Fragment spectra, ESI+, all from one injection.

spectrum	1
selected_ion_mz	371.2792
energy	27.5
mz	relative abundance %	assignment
55.055	33.50	C4H7+
67.055	77.10	C5H7+
71.086	27.81	C5H11+
79.055	31.20	C6H7+
81.071	100.00	C6H9+
93.071	30.59	C7H9+
95.086	79.39	C7H11+
99.081	29.30	C6H11O+
113.096	31.10	C7H13O+
279.232	33.30	C18H31O2+ (C3H8O3 lost)
END
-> Ion C21H39O5+, likely [M+H]+ of C21H38O5; structure open.

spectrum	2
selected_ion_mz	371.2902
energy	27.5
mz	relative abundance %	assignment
70.066	2.60
72.082	100.00	C4H10N+
124.112	2.60
280.227	2.10
371.291	53.42	C20H39N2O4+ precursor
END
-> Best ion formula, uncertain: C20H39N2O4+.

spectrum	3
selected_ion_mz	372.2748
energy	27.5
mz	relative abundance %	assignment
67.055	2.20
70.066	3.10
72.082	100.00	C4H10N+
73.085	2.80
81.071	2.00
84.081	3.30
86.097	2.10
124.112	2.20
354.263	4.10
372.274	47.41	C20H38NO5+ precursor
END
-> Ion C20H38NO5+, likely [M+H]+ of C20H37NO5; structure open.

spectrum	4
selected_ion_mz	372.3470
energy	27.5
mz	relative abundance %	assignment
55.055	5.50	C4H7+
67.055	7.90	C5H7+
69.071	5.20	C5H9+
72.082	82.32	C4H10N+
79.055	5.30	C6H7+
81.071	7.80	C6H9+
86.097	5.80	C5H12N+
95.086	6.90	C7H11+
354.336	12.70	C22H44NO2+ (H2O lost)
372.347	100.00	C22H46NO3+ precursor
END
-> Ion C22H46NO3+, likely [M+H]+ of C22H45NO3; structure open.

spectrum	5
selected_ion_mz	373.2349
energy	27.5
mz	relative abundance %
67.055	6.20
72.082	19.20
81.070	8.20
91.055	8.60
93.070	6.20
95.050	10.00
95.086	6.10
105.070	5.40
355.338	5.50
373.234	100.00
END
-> Small ions: 105.070 C8H9+, 95.086 C7H11+, 95.050 C6H7O+, 93.070 C7H9+, 91.055 C7H7+, 81.070 C6H9+. Formula: undetermined. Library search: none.

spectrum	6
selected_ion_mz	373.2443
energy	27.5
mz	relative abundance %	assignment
83.061	16.50	C4H7N2+
84.045	30.00	C4H6NO+
84.081	14.70	C5H10N+
86.097	100.00	C5H12N+
129.066	14.40	C5H9N2O2+
132.102	26.49	C6H14NO2+
196.144	16.00	C10H18N3O+
197.129	18.30	C10H17N2O2+
215.139	12.70	C10H19N2O3+
242.150	11.30	C11H20N3O3+
END
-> [M+H]+ of C17H32N4O5; a weak lead is Gln-Leu-Ile, CCC(C)C(NC(=O)C(CC(C)C)NC(=O)C(N)CCC(N)=O)C(=O)O or something close to it.
Candidates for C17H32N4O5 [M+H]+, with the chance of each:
Gln-Ile-Leu, CCC(C)C(NC(=O)C(N)CCC(N)=O)C(=O)NC(CC(C)C)C(=O)O: 8%
Gln-Leu-Ile, CCC(C)C(NC(=O)C(CC(C)C)NC(=O)C(N)CCC(N)=O)C(=O)O: 5%
Gln-Leu-Leu, CC(C)CC(NC(=O)C(CC(C)C)NC(=O)C(N)CCC(N)=O)C(=O)O: 5%
not listed: 82%

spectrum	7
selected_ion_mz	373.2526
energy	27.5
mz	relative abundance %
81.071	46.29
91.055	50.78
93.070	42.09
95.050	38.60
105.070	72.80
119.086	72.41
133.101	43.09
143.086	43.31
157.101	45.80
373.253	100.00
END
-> Small ions: 157.101 C12H13+, 143.086 C11H11+, 133.101 C10H13+, 119.086 C9H11+, 105.070 C8H9+, 95.050 C6H7O+, 93.070 C7H9+, 91.055 C7H7+. Formula: undetermined. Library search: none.

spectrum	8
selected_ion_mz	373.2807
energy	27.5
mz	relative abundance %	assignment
56.050	3.50
72.082	3.80
84.081	100.00	C5H10N+
86.097	16.10	C5H12N+
101.108	4.30	C5H13N2+
129.102	61.62	C6H13N2O+
197.165	5.70	C11H21N2O+
242.186	7.70	C12H24N3O2+
260.197	2.60
373.281	20.50	C18H37N4O4+ precursor
END
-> [M+H]+ of C18H36N4O4; a weak lead is Leu-Lys-Leu, CC(C)CC(N)C(=O)NC(CCCCN)C(=O)NC(CC(C)C)C(=O)O or something close to it. Class: Polypeptides.

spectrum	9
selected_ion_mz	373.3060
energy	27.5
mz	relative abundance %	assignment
70.066	13.10	C4H8N+
72.082	40.99	C4H10N+
81.071	15.41	C6H9+
84.081	14.90	C5H10N+
86.097	48.00	C5H12N+
168.138	12.00	C10H18NO+
264.232	18.40	C17H30NO+
310.274	32.40	C19H36NO2+ (CH5NO2 lost)
355.296	17.00	C20H39N2O3+ (H2O lost)
373.306	100.00	C20H41N2O4+ precursor
END
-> Best ion formula, uncertain: C20H41N2O4+.

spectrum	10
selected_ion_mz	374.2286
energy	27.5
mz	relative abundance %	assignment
69.071	9.00	C5H9+
72.082	52.69	C4H10N+
86.097	100.00	C5H12N+
95.050	7.30	C6H7O+
128.107	10.40	C7H14NO+
144.102	16.60	C7H14NO2+
146.060	3.70
188.071	6.90	C11H10NO2+
219.134	8.50	C9H19N2O4+
356.279	9.30
END
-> Ion C17H32N3O6+, likely [M+H]+ of C17H31N3O6; structure open.

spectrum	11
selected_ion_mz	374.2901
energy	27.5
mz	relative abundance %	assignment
57.034	3.30	C3H5O+
67.055	4.50	C5H7+
72.082	14.90	C4H10N+
81.071	4.70	C6H9+
95.050	9.10	C6H7O+
95.086	3.20	C7H11+
102.092	3.90	C5H12NO+
328.285	18.20	C19H38NO3+ (CH2O2 lost)
356.280	4.80	C20H38NO4+ (H2O lost)
374.290	100.00	C20H40NO5+ precursor
END
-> Ion C20H40NO5+, likely [M+H]+ of C20H39NO5; structure open.
Candidates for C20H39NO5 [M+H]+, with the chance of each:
CCC1OC(=O)C(C)CCCC(O)CC(C)CN(C)C(C)C(O)C1(C)O: 4%
CCC1OC(=O)C(C)CC(C)CC(C)(O)CCCN(C)C(C)C(O)C1O: 4%
CC1CC(C)C(=O)OCC(C)(O)C(O)C(C)N(C)CC(C)CC(C)(O)C1: 4%
CCC1OC(=O)C(C)CCCC(C)(O)CCCN(C)C(C)C(O)C1(C)O: 3%
not listed: 85%

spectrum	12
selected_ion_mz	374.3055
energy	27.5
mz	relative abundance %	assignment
58.066	7.00	C3H8N+
60.082	8.00	C3H10N+
67.055	7.50	C5H7+
91.055	36.21	C7H7+
95.050	12.40	C6H7O+
117.070	21.90	C9H9+
129.070	8.70	C10H9+
131.086	9.30	C10H11+
143.086	8.80	C11H11+
374.305	100.00	C24H40NO2+ precursor
END
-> Best ion formula, uncertain: C24H40NO2+.

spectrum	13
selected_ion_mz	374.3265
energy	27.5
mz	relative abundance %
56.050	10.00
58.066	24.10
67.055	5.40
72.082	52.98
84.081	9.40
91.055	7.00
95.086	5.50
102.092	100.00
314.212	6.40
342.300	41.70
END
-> Precursor loses CH4O to 342.300. Small ions: 102.092 C5H12NO+, 95.086 C7H11+, 91.055 C7H7+, 84.081 C5H10N+. Formula: undetermined. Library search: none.

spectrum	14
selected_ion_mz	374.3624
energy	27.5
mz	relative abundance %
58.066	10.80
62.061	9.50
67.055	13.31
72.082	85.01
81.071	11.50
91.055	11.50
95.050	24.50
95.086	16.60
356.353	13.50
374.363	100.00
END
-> Precursor loses H2O to 356.353. Small ions: 95.086 C7H11+, 95.050 C6H7O+, 91.055 C7H7+, 81.071 C6H9+. Formula: undetermined. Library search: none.

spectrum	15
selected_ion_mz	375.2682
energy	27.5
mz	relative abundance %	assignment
81.071	57.62	C6H9+
91.055	59.18	C7H7+
93.070	76.51	C7H9+
95.050	44.51	C6H7O+
105.070	100.00	C8H9+
107.086	44.60	C8H11+
119.086	80.62	C9H11+
121.101	73.88	C9H13+
131.086	42.21	C10H11+
145.101	64.11	C11H13+
END
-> Best ion formula, uncertain: C27H35O+.
Candidates, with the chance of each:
3-hydroxy-10'-apo-alpha-carotenal, CC(C=CC=O)=CC=CC=C(C)C=CC=C(C)C=CC1C(C)=CC(O)CC1(C)C as [M+H-H2O]+: 13%
CC(C=CC=O)=CC=CC=C(C)C=CC=C(C)C=CC1C(C)=CC=CC1(C)C as [M+H]+ (in silico): 9%
not listed: 78%

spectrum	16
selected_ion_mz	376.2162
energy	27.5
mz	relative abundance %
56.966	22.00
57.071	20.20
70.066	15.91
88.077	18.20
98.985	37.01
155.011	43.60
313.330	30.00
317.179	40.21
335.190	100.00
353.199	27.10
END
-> Formula: undetermined. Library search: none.

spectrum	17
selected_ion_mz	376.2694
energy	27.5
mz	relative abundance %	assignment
58.066	28.00	C3H8N+
70.066	6.20	C4H8N+
72.082	4.90	C4H10N+
81.071	4.40	C6H9+
144.102	10.00	C7H14NO2+
312.254	7.90	C18H34NO3+ (CH2O2 + H2O lost)
314.268	4.60
330.264	11.80	C18H36NO4+ (CH2O2 lost)
358.258	8.20	C19H36NO5+ (H2O lost)
376.269	100.00	C19H38NO6+ precursor
END
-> Ion C19H38NO6+, likely [M+H]+ of C19H37NO6; structure open.

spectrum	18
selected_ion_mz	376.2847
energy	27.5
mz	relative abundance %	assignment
58.066	8.70	C3H8N+
72.082	80.52	C4H10N+
81.071	10.70	C6H9+
91.055	19.20	C7H7+
105.070	10.40	C8H9+
117.070	6.00	C9H9+
129.070	11.40	C10H9+
157.101	5.00	C12H13+
358.274	44.19	C23H36NO2+ (H2O lost)
376.285	100.00	C23H38NO3+ precursor
END
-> Ion C23H38NO3+, likely [M+H]+ of C23H37NO3; structure open.

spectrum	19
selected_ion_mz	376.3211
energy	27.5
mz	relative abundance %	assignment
71.086	34.30	C5H11+
81.071	15.00	C6H9+
86.097	17.30	C5H12N+
88.113	100.00	C5H14N+
95.050	26.10	C6H7O+
95.086	15.60	C7H11+
109.065	18.70	C7H9O+
165.128	71.09	C11H17O+
278.247	19.90
376.321	39.60	C24H42NO2+ precursor
END
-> Ion C24H42NO2+, likely [M+H]+ of C24H41NO2; structure open.

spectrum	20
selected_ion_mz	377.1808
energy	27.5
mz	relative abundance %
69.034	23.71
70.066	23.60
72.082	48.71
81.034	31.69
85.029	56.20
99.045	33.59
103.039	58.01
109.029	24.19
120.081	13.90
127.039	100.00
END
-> Small ions: 127.039 C6H7O3+, 120.081 C8H10N+, 109.029 C6H5O2+, 103.039 C4H7O3+, 99.045 C5H7O2+, 85.029 C4H5O2+, 81.034 C5H5O+. Formula: undetermined. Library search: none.

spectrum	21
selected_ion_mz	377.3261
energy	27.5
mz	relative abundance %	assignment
57.071	100.00	C4H9+
69.006	8.10
71.086	85.89	C5H11+
85.102	50.98	C6H13+
89.060	98.00
99.117	7.00	C7H15+
107.071	7.50	C4H11O3+
133.086	40.70
177.112	7.30
195.123	33.59	C8H19O5+
END
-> [M+H]+ of C21H44O5; a weak lead is 2-[2-[2-(2-tridecoxyethoxy)ethoxy]ethoxy]ethanol, CCCCCCCCCCCCCOCCOCCOCCOCCO or something close to it. Class: Organooxygen compounds.
Candidates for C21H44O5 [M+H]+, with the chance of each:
2-[2-[2-(2-tridecoxyethoxy)ethoxy]ethoxy]ethanol, CCCCCCCCCCCCCOCCOCCOCCOCCO: 58%
not listed: 42%

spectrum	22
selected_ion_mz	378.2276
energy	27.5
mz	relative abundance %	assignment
70.066	5.30	C4H8N+
72.082	5.90	C4H10N+
79.055	6.30	C6H7+
81.071	5.70	C6H9+
93.070	5.70	C7H9+
96.081	8.30	C6H10N+
120.081	6.80	C8H10N+
316.227	21.70	C20H30NO2+ (CH2O3 lost)
360.217	7.50	C21H30NO4+ (H2O lost)
378.227	100.00	C21H32NO5+ precursor
END
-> Ion C21H32NO5+, likely [M+H]+ of C21H31NO5; structure open.

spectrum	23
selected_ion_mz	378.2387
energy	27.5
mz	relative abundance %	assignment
69.071	11.20	C5H9+
70.066	6.00	C4H8N+
72.082	6.30	C4H10N+
81.071	8.00	C6H9+
86.097	84.91	C5H12N+
120.081	100.00	C8H10N+
233.165	37.60	C14H21N2O+
261.160	12.70	C15H21N2O2+
265.155	16.39	C14H21N2O3+
360.311	13.31
END
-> [M+H]+ of C20H31N3O4; a weak lead is Ile-Phe-Val, CCC(C)C(N)C(=O)NC(Cc1ccccc1)C(=O)NC(C(=O)O)C(C)C or something close to it.
Candidates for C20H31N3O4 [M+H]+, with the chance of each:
Ile-Phe-Val, CCC(C)C(N)C(=O)NC(Cc1ccccc1)C(=O)NC(C(=O)O)C(C)C: 54%
not listed: 46%

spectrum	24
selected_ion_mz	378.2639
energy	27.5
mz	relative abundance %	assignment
58.066	100.00	C3H8N+
72.082	38.11	C4H10N+
81.070	22.60	C6H9+
91.055	43.41	C7H7+
105.034	18.80	C7H5O+
117.070	19.90	C9H9+
342.279	30.91
360.252	36.40
360.290	52.00
378.261	32.91	C22H36NO4+ precursor
END
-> Ion C22H36NO4+, likely [M+H]+ of C22H35NO4; structure open.

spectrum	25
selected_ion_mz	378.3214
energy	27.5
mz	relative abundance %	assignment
58.066	19.70	C3H8N+
67.055	8.40	C5H7+
70.066	6.20	C4H8N+
72.082	75.78	C4H10N+
79.055	6.20	C6H7+
81.071	9.70	C6H9+
95.086	10.10	C7H11+
360.274	32.79
360.312	13.20	C20H42NO4+ (H2O lost)
378.322	100.00	C20H44NO5+ precursor
END
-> Best ion formula, uncertain: C20H44NO5+.

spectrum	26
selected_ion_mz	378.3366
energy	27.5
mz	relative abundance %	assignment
62.061	25.10	C2H8NO+
67.055	22.20	C5H7+
72.082	66.11	C4H10N+
79.055	14.70	C6H7+
81.071	24.10	C6H9+
91.055	22.71	C7H7+
95.086	14.79	C7H11+
117.070	11.70	C9H9+
360.326	49.90	C24H42NO+ (H2O lost)
378.337	100.00	C24H44NO2+ precursor
END
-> Ion C24H44NO2+, likely [M+H]+ of C24H43NO2; structure open.

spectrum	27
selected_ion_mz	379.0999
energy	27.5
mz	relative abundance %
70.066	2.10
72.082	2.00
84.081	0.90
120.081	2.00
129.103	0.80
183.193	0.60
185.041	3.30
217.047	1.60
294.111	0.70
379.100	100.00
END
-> Precursor loses C6H10O5 to 217.047. Small ions: 129.103 C6H13N2O+, 120.081 C8H10N+, 84.081 C5H10N+. Formula: undetermined. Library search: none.

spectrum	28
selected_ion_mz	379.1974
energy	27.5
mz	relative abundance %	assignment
72.082	100.00	C4H10N+
120.081	58.79	C8H10N+
127.087	22.71	C6H11N2O+
129.102	19.70	C6H13N2O+
141.102	26.00	C7H13N2O+
166.086	14.00	C9H12NO2+
169.097	15.30	C8H13N2O2+
186.124	78.32	C8H16N3O2+
214.119	20.10	C9H16N3O3+
351.085	11.50
END
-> [M+H]+ of C18H26N4O5; a weak lead is Asn-Val-Phe, CC(C)C(NC(=O)C(N)CC(N)=O)C(=O)NC(Cc1ccccc1)C(=O)O or something close to it. Class: Polypeptides.
Candidates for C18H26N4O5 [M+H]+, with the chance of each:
Asn-Val-Phe, CC(C)C(NC(=O)C(N)CC(N)=O)C(=O)NC(Cc1ccccc1)C(=O)O: 65%
not listed: 35%

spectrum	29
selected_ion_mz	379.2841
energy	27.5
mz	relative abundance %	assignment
57.071	28.00	C4H9+
69.071	44.41	C5H9+
89.060	50.20
93.070	26.29	C7H9+
101.096	21.11	C6H13O+
107.086	32.40	C8H11+
135.081	28.59	C9H11O+
165.091	25.10	C10H13O2+
347.258	100.00	C22H35O3+ (CH4O lost)
379.283	28.39	C23H39O4+ precursor
END
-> Ion C23H39O4+, likely [M+H]+ of C23H38O4; structure open.

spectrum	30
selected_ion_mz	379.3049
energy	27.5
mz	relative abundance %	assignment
57.071	35.79	C4H9+
69.071	15.70	C5H9+
71.086	30.20	C5H11+
85.102	25.20	C6H13+
89.060	100.00	C4H9O2+
107.086	14.00	C8H11+
133.086	33.11	C6H13O3+
135.081	12.81	C9H11O+
165.091	11.00	C10H13O2+
347.258	43.51
END
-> [M+H]+ of C20H42O6; a weak lead is 2-[2-[2-[2-(2-decoxyethoxy)ethoxy]ethoxy]ethoxy]ethanol, CCCCCCCCCCOCCOCCOCCOCCOCCO or something close to it. Class: Organooxygen compounds.
Candidates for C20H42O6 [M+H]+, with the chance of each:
2-[2-[2-[2-(2-decoxyethoxy)ethoxy]ethoxy]ethoxy]ethanol, CCCCCCCCCCOCCOCCOCCOCCOCCO: 57%
CCCCCCC(C)CCOCCOCCOCCOCCOCCO: 3%
not listed: 40%

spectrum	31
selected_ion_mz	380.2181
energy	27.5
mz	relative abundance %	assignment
69.071	11.10	C5H9+
74.061	29.59	C3H8NO+
86.097	100.00	C5H12N+
120.081	25.39	C8H10N+
142.123	11.40	C8H16NO+
166.086	16.39	C9H12NO2+
187.144	27.20	C9H19N2O2+
196.097	9.20	C10H14NO3+
215.139	22.50	C10H19N2O3+
267.134	21.20	C13H19N2O4+
END
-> [M+H]+ of C19H29N3O5; a weak lead is Ile-Thr-Phe, CCC(C)C(N)C(=O)NC(C(=O)NC(Cc1ccccc1)C(=O)O)C(C)O or something close to it. Class: Polypeptides.
Candidates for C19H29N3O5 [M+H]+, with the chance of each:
Ile-Thr-Phe, CCC(C)C(N)C(=O)NC(C(=O)NC(Cc1ccccc1)C(=O)O)C(C)O: 56%
Leu-Thr-Phe, CC(C)CC(N)C(=O)NC(C(=O)NC(Cc1ccccc1)C(=O)O)C(C)O: 8%
not listed: 36%

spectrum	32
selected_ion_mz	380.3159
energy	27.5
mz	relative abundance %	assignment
58.066	9.20	C3H8N+
72.082	39.50	C4H10N+
81.071	7.20	C6H9+
91.055	31.81	C7H7+
95.086	6.20	C7H11+
117.070	8.40	C9H9+
131.086	6.40	C10H11+
344.295	13.20	C23H38NO+ (2 H2O lost)
362.305	31.69	C23H40NO2+ (H2O lost)
380.316	100.00	C23H42NO3+ precursor
END
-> Ion C23H42NO3+, likely [M+H]+ of C23H41NO3; structure open.

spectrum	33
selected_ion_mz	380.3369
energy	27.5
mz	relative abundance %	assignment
57.071	96.09	C4H9+
67.055	58.69	C5H7+
71.086	66.21	C5H11+
81.071	67.68	C6H9+
85.102	41.89	C6H13+
89.060	100.00
93.070	43.19	C7H9+
95.086	49.51	C7H11+
195.123	63.09	C8H19O5+
289.252	52.98
END
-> Best ion formula, uncertain: C20H46NO5+.
Candidates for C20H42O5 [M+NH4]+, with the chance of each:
3,6,9,12-Tetraoxatetracosan-1-ol, CCCCCCCCCCCCOCCOCCOCCOCCO: 32%
not listed: 68%

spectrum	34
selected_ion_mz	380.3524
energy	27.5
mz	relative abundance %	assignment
55.055	7.50	C4H7+
67.055	18.01	C5H7+
69.071	7.20	C5H9+
72.082	27.10	C4H10N+
79.055	9.00	C6H7+
81.071	30.49	C6H9+
93.070	7.00	C7H9+
95.086	21.90	C7H11+
362.342	53.08	C24H44NO+ (H2O lost)
380.352	100.00	C24H46NO2+ precursor
END
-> Ion C24H46NO2+, likely [M+H]+ of C24H45NO2; structure open.
